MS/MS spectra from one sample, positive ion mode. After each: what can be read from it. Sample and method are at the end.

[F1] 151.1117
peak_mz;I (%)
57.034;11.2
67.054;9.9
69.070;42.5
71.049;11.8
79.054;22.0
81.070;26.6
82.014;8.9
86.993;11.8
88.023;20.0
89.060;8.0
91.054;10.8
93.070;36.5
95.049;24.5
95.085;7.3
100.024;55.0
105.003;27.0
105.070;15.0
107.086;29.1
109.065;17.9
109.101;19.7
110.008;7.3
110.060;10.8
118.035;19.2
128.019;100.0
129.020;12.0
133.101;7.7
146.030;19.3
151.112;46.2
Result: Ion formula C10H15O+; adduct and structure open. RT 4.3 min.

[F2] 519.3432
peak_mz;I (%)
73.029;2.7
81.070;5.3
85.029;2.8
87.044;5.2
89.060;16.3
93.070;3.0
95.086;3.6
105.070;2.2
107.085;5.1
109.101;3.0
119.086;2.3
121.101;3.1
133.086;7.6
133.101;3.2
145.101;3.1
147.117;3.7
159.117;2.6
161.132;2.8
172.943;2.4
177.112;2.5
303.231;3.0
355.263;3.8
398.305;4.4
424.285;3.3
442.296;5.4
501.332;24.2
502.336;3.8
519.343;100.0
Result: Tentative composition C29H47N2O6+. Confidence 0.54. RT 4.3 min.
Fragment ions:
- 73.029 C3H5O2+
- 81.070 C6H9+
- 85.029 C4H5O2+
- 87.044 C4H7O2+
- 93.070 C7H9+
- 95.086 C7H11+
- 105.070 C8H9+
- 107.085 C8H11+
- 109.101 C8H13+
- 119.086 C9H11+
- 121.101 C9H13+
- 145.101 C11H13+
- 147.117 C11H15+
- 159.117 C12H15+
- 161.132 C12H17+
- 303.231 C20H31O2+
- 355.263 C24H35O2+
- 398.305 C26H40NO2+
- 424.285 C27H38NO3+ loss of C2H9NO3
- 442.296 C27H40NO4+ loss of C2H7NO2
- 501.332 C29H45N2O5+ loss of H2O
- 519.343 C29H47N2O6+ precursor

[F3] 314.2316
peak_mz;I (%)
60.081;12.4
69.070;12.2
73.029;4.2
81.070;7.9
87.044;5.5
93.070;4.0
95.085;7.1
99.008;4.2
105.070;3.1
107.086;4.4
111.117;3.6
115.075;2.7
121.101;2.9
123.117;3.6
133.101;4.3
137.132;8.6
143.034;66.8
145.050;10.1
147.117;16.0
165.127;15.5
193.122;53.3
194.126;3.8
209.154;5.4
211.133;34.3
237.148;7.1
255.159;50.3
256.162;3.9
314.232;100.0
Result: Ion C17H32NO4+, likely [M]+ of C17H32NO4; structure open. Confidence 0.72. RT 4.3 min.
Fragment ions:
- 60.081 C3H10N+
- 69.070 C5H9+
- 73.029 C3H5O2+
- 81.070 C6H9+
- 87.044 C4H7O2+
- 93.070 C7H9+
- 95.085 C7H11+
- 99.008 C4H3O3+
- 105.070 C8H9+
- 107.086 C8H11+
- 111.117 C8H15+
- 115.075 C6H11O2+
- 121.101 C9H13+
- 123.117 C9H15+
- 137.132 C10H17+
- 143.034 C6H7O4+
- 145.050 C6H9O4+
- 147.117 C11H15+
- 165.127 C11H17O+
- 209.154 C13H21O2+
- 211.133 C12H19O3+
- 237.148 C14H21O3+ loss of C3H11NO
- 255.159 C14H23O4+ loss of C3H9N
- 314.232 C17H32NO4+ precursor

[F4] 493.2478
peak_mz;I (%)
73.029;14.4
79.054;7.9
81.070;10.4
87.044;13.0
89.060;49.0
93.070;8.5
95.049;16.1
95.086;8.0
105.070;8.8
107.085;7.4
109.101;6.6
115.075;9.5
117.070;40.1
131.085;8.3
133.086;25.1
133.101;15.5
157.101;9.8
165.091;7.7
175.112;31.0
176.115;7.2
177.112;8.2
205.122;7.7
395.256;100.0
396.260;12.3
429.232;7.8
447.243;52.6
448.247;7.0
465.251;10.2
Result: Mass differences fit CH2O2 to 447.243. Small ions: 165.091 C10H13O2+, 157.101 C12H13+, 131.085 C10H11+, 117.070 C9H9+, 115.075 C6H11O2+, 109.101 C8H13+, 107.085 C8H11+, 105.070 C8H9+, 95.086 C7H11+, 95.049 C6H7O+, 93.070 C7H9+, 89.060 C4H9O2+, 87.044 C4H7O2+, 81.070 C6H9+, 79.054 C6H7+, 73.029 C3H5O2+. Tentative formulas, best first: C24H37N4O5S+ (96% of fragment height). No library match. RT 4.4 min.

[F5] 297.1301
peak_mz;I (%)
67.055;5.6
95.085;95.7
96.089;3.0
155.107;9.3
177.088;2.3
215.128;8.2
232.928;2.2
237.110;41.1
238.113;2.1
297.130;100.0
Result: Ion C13H22NaO6+, likely [M+Na]+ of C13H22O6; structure open. Confidence 0.87. RT 4.4 min.
Structure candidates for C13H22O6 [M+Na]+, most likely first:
- (3,5-diacetyloxy-2,4-dimethylpentyl) acetate, CC(=O)OCC(C)C(OC(C)=O)C(C)COC(C)=O 5%
- 2,2-bis(acetyloxymethyl)pentyl acetate, CCCC(COC(C)=O)(COC(C)=O)COC(C)=O 5%
- 4,7-diacetyloxyheptyl acetate, CC(=O)OCCCC(CCCOC(C)=O)OC(C)=O 4%
- something else 86%
Fragment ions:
- 67.055 C5H7+
- 95.085 C7H11+
- 155.107 C9H15O2+
- 215.128 C11H19O4+ loss of C2H3NaO2
- 237.110 C11H18NaO4+ loss of C2H4O2
- 297.130 C13H22NaO6+ precursor

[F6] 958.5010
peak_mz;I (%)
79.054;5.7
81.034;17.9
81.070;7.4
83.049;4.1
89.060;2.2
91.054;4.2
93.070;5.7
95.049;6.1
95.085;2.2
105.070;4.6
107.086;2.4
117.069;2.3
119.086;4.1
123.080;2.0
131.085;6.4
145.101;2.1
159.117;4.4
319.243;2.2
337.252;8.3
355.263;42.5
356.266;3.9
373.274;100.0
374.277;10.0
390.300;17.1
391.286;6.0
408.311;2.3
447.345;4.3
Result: Small ions: 131.085 C10H11+, 95.049 C6H7O+, 93.070 C7H9+, 81.070 C6H9+, 81.034 C5H5O+, 79.054 C6H7+. No confident formula. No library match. RT 4.4 min.

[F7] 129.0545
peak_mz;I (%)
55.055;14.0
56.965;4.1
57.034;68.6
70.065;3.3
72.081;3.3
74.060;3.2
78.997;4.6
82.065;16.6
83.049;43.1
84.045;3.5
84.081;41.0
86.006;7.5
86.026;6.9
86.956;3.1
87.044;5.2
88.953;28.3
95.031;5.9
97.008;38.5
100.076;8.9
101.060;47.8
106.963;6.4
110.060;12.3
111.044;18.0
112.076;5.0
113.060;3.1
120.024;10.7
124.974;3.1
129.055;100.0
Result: Mass differences fit H2O to 111.044, CO to 101.060, CH2O2 to 83.049, C2H2O3 to 55.055. Small ions: 111.044 C6H7O2+, 101.060 C5H9O2+, 87.044 C4H7O2+, 84.045 C4H6NO+, 83.049 C5H7O+, 57.034 C3H5O+, 55.055 C4H7+. No confident formula. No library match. RT 4.4 min.

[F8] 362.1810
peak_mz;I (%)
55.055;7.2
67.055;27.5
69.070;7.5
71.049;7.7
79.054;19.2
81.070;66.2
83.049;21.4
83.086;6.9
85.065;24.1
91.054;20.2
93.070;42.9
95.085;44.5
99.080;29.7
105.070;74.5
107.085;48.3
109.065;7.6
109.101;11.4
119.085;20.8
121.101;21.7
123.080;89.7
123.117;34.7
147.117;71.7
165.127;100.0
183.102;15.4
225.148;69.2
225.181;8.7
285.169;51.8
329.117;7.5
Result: Ion C16H28NO8+, likely [M+NH4]+ of C16H24O8; structure open. Class: Carboxylic acids and derivatives. This ion alone may not settle the call. Confidence 0.88. RT 4.4 min.
Fragment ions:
- 55.055 C4H7+
- 67.055 C5H7+
- 69.070 C5H9+
- 71.049 C4H7O+
- 79.054 C6H7+
- 81.070 C6H9+
- 83.049 C5H7O+
- 83.086 C6H11+
- 85.065 C5H9O+
- 91.054 C7H7+
- 93.070 C7H9+
- 95.085 C7H11+
- 99.080 C6H11O+
- 105.070 C8H9+
- 107.085 C8H11+
- 109.065 C7H9O+
- 109.101 C8H13+
- 119.085 C9H11+
- 121.101 C9H13+
- 123.080 C8H11O+
- 123.117 C9H15+
- 147.117 C11H15+
- 165.127 C11H17O+
- 183.102 C10H15O3+
- 225.148 C13H21O3+
- 285.169 C15H25O5+ loss of CH3NO3

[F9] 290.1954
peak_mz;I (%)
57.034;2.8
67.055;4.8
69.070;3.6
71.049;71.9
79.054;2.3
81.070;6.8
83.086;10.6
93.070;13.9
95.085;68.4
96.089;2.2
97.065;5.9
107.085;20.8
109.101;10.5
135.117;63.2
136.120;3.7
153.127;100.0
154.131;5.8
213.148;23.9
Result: Ion C14H28NO5+, likely [M+NH4]+ of C14H24O5; structure open. Confidence 0.83. RT 4.5 min.
Fragment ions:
- 67.055 C5H7+
- 71.049 C4H7O+
- 81.070 C6H9+
- 83.086 C6H11+
- 93.070 C7H9+
- 95.085 C7H11+
- 97.065 C6H9O+
- 107.085 C8H11+
- 109.101 C8H13+
- 135.117 C10H15+
- 153.127 C10H17O+
- 213.148 C12H21O3+ loss of C2H7NO2

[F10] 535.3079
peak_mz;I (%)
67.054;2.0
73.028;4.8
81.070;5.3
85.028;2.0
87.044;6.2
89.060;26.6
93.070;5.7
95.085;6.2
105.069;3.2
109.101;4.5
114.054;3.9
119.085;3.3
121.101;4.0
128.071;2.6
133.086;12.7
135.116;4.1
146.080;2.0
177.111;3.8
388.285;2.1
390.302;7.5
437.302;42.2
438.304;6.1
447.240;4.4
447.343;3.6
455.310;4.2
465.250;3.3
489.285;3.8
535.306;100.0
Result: Tentative composition C24H48NaO11+. This ion alone may not settle the call. Confidence 0.80. RT 4.5 min.
Fragment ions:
- 67.054 C5H7+
- 73.028 C3H5O2+
- 81.070 C6H9+
- 85.028 C4H5O2+
- 87.044 C4H7O2+
- 89.060 C4H9O2+
- 93.070 C7H9+
- 95.085 C7H11+
- 105.069 C8H9+
- 109.101 C8H13+
- 119.085 C9H11+
- 121.101 C9H13+
- 135.116 C10H15+
- 177.111 C8H17O4+
- 535.306 C24H48NaO11+ precursor

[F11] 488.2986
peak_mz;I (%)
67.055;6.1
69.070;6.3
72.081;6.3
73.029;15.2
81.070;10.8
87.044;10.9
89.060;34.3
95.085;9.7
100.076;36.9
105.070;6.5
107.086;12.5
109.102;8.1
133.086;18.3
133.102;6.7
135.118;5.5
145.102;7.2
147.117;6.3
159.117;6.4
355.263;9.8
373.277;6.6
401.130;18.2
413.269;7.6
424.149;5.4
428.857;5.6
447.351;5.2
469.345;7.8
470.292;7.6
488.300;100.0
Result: Ion C26H43NNaO6+, likely [M+Na]+ of C26H43NO6; structure open. This scan alone may not settle the call. Confidence 0.88. RT 4.5 min.
Fragment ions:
- 67.055 C5H7+
- 69.070 C5H9+
- 72.081 C4H10N+
- 73.029 C3H5O2+
- 81.070 C6H9+
- 87.044 C4H7O2+
- 95.085 C7H11+
- 100.076 C5H10NO+
- 105.070 C8H9+
- 107.086 C8H11+
- 109.102 C8H13+
- 135.118 C10H15+
- 145.102 C11H13+
- 147.117 C11H15+
- 159.117 C12H15+
- 355.263 C24H35O2+
- 413.269 C26H37O4+ loss of H6NNaO2
- 488.300 C26H43NNaO6+ precursor

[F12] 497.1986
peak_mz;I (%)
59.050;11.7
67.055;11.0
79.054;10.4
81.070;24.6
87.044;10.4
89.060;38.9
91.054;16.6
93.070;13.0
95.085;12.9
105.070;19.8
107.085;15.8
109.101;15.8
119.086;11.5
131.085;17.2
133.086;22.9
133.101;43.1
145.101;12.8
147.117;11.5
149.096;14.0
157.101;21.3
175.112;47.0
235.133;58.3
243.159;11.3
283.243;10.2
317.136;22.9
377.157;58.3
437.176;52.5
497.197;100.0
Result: Tentative composition C22H34NaO11+. Confidence 0.56. RT 4.5 min.
Fragment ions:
- 59.050 C3H7O+
- 67.055 C5H7+
- 79.054 C6H7+
- 81.070 C6H9+
- 87.044 C4H7O2+
- 89.060 C4H9O2+
- 91.054 C7H7+
- 93.070 C7H9+
- 95.085 C7H11+
- 105.070 C8H9+
- 107.085 C8H11+
- 109.101 C8H13+
- 119.086 C9H11+
- 131.085 C10H11+
- 145.101 C11H13+
- 147.117 C11H15+
- 149.096 C10H13O+
- 157.101 C12H13+
- 175.112 C12H15O+
- 235.133 C14H19O3+
- 243.159 C13H23O4+
- 317.136 C16H22NaO5+
- 377.157 C18H26NaO7+
- 437.176 C20H30NaO9+ loss of C2H4O2
- 497.197 C22H34NaO11+ precursor

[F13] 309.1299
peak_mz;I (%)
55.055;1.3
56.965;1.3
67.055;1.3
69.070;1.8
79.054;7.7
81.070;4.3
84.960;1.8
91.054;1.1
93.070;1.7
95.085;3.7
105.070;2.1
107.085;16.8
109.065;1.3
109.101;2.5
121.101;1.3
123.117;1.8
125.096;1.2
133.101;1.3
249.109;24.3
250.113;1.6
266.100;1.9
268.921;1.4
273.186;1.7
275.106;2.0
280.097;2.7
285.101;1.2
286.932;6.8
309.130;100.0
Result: Tentative composition C14H22NaO6+. Confidence 0.56. RT 4.5 min.
Fragment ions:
- 55.055 C4H7+
- 67.055 C5H7+
- 69.070 C5H9+
- 79.054 C6H7+
- 81.070 C6H9+
- 91.054 C7H7+
- 93.070 C7H9+
- 95.085 C7H11+
- 105.070 C8H9+
- 107.085 C8H11+
- 109.065 C7H9O+
- 109.101 C8H13+
- 121.101 C9H13+
- 123.117 C9H15+
- 125.096 C8H13O+
- 249.109 C12H18NaO4+ loss of C2H4O2
- 309.130 C14H22NaO6+ precursor

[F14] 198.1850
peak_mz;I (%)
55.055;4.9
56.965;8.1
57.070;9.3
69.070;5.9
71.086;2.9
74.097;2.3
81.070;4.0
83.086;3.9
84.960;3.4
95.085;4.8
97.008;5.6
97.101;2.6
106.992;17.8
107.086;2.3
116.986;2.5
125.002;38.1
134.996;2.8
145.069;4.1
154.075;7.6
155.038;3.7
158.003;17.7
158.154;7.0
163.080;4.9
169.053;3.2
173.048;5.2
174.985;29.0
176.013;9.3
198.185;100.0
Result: Tentative composition C12H24NO+. RT 4.5 min.

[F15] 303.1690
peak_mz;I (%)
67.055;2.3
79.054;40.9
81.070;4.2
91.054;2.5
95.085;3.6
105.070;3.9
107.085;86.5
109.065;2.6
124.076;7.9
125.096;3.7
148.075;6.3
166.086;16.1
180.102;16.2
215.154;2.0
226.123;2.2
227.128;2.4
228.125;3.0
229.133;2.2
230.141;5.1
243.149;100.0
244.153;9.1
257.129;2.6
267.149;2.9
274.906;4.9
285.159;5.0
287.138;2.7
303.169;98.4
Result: Ion C17H23N2O3+, likely [M+H]+ of C17H22N2O3; structure open. This scan alone may not settle the call. Confidence 0.83. RT 4.5 min.
Structure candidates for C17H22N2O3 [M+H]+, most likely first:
- CCC1=C(C)C(=O)NC1=Cc1[nH]c(C)c(CCC(=O)O)c1C 29%
- CCC1=C(CC)C(=Cc2[nH]cc(CCC(=O)O)c2C)NC1=O 3%
- something else 68%
Fragment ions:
- 79.054 C6H7+
- 81.070 C6H9+
- 107.085 C8H11+
- 124.076 C7H10NO+
- 148.075 C9H10NO+
- 166.086 C9H12NO2+
- 180.102 C10H14NO2+
- 243.149 C15H19N2O+ loss of C2H4O2
- 285.159 C17H21N2O2+ loss of H2O
- 303.169 C17H23N2O3+ precursor

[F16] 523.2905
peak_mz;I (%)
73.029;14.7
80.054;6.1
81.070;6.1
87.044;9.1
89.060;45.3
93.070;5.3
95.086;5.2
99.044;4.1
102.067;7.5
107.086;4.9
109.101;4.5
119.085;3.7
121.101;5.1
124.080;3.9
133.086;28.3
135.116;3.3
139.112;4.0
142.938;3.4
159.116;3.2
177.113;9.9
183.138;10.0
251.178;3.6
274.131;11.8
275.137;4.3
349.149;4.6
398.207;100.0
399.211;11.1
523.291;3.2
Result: Tentative composition C23H48NaO9S+. This spectrum alone may not be enough to confirm it. Some main peaks are unassigned, so the spectrum may be mixed. RT 4.5 min.

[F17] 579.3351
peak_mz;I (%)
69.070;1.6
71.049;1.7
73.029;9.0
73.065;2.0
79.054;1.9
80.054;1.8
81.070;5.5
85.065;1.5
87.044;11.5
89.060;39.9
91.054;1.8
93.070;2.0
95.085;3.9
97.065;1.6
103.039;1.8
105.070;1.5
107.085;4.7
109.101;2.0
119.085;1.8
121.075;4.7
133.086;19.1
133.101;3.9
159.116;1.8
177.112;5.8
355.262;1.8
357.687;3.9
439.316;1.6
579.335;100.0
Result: [M+Na]+ of C26H52O12; best candidate, uncertain: CCCCCC(=O)OCCOCCOCCOCCOCCOCCOCCOCCOCCOCCO. This ion alone may not settle the call. Confidence 0.65. RT 4.5 min.
Fragment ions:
- 69.070 C5H9+
- 71.049 C4H7O+
- 73.029 C3H5O2+
- 73.065 C4H9O+
- 79.054 C6H7+
- 81.070 C6H9+
- 87.044 C4H7O2+
- 89.060 C4H9O2+
- 91.054 C7H7+
- 93.070 C7H9+
- 95.085 C7H11+
- 97.065 C6H9O+
- 103.039 C4H7O3+
- 107.085 C8H11+
- 109.101 C8H13+
- 119.085 C9H11+
- 159.116 C12H15+
- 177.112 C8H17O4+
- 579.335 C26H52NaO12+ precursor

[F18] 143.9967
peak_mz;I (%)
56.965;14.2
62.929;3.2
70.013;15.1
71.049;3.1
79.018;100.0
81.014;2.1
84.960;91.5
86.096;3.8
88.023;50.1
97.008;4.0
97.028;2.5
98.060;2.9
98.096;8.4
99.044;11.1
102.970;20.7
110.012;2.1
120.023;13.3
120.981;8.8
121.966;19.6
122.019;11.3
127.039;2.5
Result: Small ions: 79.018 C5H3O+. No confident formula. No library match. RT 4.5 min.

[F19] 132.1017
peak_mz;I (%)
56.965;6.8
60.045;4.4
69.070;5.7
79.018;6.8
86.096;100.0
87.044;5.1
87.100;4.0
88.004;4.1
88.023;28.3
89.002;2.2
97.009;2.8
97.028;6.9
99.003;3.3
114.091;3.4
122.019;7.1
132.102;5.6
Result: [M+H]+ of C6H13NO2; a weak lead is Leucine, CC(C)CC(N)C(=O)O or something close to it. Class: Carboxylic acids and derivatives. Confidence 0.50. RT 4.5 min.
Structure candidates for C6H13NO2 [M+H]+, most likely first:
- Leucine, CC(C)CC(N)C(=O)O 50%
- Isoleucine, CCC(C)C(N)C(=O)O 8%
- Norleucine, CCCCC(N)C(=O)O 3%
- something else 39%
Fragment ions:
- 60.045 C2H6NO+ loss of C4H8O
- 69.070 C5H9+ loss of CH5NO2
- 86.096 C5H12N+ loss of CH2O2
- 87.044 C4H7O2+ loss of C2H7N
- 132.102 C6H14NO2+ precursor

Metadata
Organism or sample type: Homo sapiens
Instrument: Q Exactive
Study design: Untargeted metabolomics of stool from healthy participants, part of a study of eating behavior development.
Sample: extract: ethanol-water (9:1); method: C18 RP-UHPLC, Q Exactive, positive mode; material: stool; clinical group: healthy
Data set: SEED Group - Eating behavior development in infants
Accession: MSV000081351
